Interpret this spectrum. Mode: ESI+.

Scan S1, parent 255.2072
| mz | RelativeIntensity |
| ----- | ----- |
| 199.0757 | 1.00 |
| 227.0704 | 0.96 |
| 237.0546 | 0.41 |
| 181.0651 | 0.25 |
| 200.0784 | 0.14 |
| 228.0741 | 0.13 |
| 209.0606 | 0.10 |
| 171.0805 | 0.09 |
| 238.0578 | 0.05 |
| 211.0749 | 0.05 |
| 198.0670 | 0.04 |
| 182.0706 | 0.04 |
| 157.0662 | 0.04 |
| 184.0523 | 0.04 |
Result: Ion formula probably C14H27N2O2+. This spectrum alone may not be enough to confirm it. Elutes at 5.6 min.

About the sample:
Organism or sample type: Sorangium cellulosum
MS platform: maXis 4G
This injection: method: SPL-MS2; extract: culture extract; medium: A medium; strain: So ceGT47
Study: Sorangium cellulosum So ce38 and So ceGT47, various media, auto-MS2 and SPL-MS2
Keywords: myxobacteria, Sorangium cellulosum, SPL-MS2
MassIVE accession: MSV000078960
